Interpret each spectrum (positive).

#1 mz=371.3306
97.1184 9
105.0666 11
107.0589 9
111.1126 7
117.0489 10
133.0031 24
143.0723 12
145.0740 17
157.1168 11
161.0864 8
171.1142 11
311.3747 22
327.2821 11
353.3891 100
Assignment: Tentative composition C26H43O+. This scan alone may not settle the call. Some main peaks are unassigned, so the spectrum may be mixed. Eluted at 55.0 min.

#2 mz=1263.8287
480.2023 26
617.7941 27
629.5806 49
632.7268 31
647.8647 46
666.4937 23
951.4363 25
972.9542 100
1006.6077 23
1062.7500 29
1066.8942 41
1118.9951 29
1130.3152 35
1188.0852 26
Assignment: Tentative composition C65H119N2O21+. This scan alone may not settle the call. Some main peaks are unassigned, so the spectrum may be mixed. Eluted at 55.9 min.

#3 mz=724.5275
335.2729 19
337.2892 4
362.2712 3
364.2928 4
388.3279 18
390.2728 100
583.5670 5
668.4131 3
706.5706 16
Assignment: Composition C41H75NO7P+; not identified further. This scan alone may not settle the call. Eluted at 56.3 min.

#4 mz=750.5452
361.2690 23
364.2963 17 C19H43NO3P+
387.3380 7
388.2765 5
390.2701 100
732.6128 24
Assignment: Tentative composition C43H77NO7P+. Likely class: Glycerophospholipids. This scan alone may not settle the call. Confidence 0.88. Eluted at 57.1 min.

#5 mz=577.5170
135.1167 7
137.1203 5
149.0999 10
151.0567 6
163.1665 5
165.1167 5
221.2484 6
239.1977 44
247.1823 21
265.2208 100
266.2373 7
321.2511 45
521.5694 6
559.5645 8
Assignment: Tentative composition C37H69O4+. This scan alone may not settle the call. Eluted at 57.3 min.

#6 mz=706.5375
184.0394 100 C11H6NO2+
185.1258 4
292.3629 6
564.6107 4
565.5791 20
Assignment: Tentative composition C38H77NO8P+. Likely class: Glycerophospholipids. Confidence 0.77. Eluted at 56.6 min.

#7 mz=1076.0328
265.3133 8
489.3854 12
498.2713 7
499.4868 27
570.8852 8
571.6056 9
594.6198 8 C39H80NO2+
619.0844 9
734.7554 98
760.9039 26
761.7279 100
762.6173 59
807.1747 30
1057.9143 10
Assignment: A weak lead: Cer 34:1;O2, C34H67NO3, [2M+H]+. Another ion of the same compound would help confirm this. Confidence 0.63. Eluted at 57.3 min.

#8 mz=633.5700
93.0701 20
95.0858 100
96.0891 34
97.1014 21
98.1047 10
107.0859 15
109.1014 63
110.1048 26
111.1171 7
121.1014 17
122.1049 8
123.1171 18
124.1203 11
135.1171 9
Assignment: Small ions: 135.1171 C10H15+, 123.1171 C9H15+, 121.1014 C9H13+, 111.1171 C8H15+, 109.1014 C8H13+, 107.0859 C8H11+, 97.1014 C7H13+, 95.0858 C7H11+, 93.0701 C7H9+. No formula scored well. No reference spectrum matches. Eluted at 54.9 min.

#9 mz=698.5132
309.2507 14
311.2513 4
362.2834 5
364.2875 7
388.3123 28
390.2766 100 C20H41NO4P+
391.0153 5
557.5848 3
680.6260 17
Assignment: Composition C39H73NO7P+; not identified further. Likely class: Glycerophospholipids. This scan alone may not settle the call. Confidence 0.98. Eluted at 55.7 min.

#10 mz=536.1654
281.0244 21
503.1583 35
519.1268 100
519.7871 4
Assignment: Likely siloxane background ion. This scan alone may not settle the call. Confidence 0.93. Eluted at 56.6 min.

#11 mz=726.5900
264.2630 5
336.2930 4
388.3041 8
390.3279 17 C29H42+•
391.3318 20
392.3015 10 C20H42NO6+
534.5931 6
546.5957 100 C38H76N+
548.5772 13 C37H74NO+
564.5854 31
708.6260 7
Assignment: Ion C42H80NO8+, likely [M+H]+ of C42H79NO8; structure open. This scan alone may not settle the call. Confidence 0.91. Eluted at 56.4 min.

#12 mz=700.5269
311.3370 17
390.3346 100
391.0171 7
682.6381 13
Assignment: Tentative composition C39H75NO7P+. This scan alone may not settle the call. Eluted at 56.6 min.

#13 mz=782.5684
184.0286 100 C8H9O3P+•
598.5384 6
599.5499 6
721.7120 6
722.5826 38
723.5603 32 C42H78NO6P+•
Assignment: Ion C44H81NO8P+, likely [M+H]+ of C44H80NO8P; structure open. This scan alone may not settle the call. Confidence 0.75. Eluted at 55.1 min.

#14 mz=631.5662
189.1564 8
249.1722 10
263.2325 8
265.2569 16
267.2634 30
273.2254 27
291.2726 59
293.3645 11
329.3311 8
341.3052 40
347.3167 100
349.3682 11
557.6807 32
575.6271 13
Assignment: Tentative composition C41H75O4+. Eluted at 55.5 min.

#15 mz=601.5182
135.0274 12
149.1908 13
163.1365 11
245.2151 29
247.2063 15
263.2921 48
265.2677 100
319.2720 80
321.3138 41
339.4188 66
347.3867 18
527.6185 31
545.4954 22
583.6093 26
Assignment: Composition C39H69O4+; not identified further. This scan alone may not settle the call. Eluted at 56.0 min.

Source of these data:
Sample origin: Homo sapiens
Mass spectrometer: LTQ Orbitrap Velos
Time: 48 h
Extract: MPLEx chloroform/methanol, lipid phase
Material: primary human airway epithelial cells
Method: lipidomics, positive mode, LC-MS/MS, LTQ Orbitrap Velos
Treatment: icMERS-CoV infection
Dataset: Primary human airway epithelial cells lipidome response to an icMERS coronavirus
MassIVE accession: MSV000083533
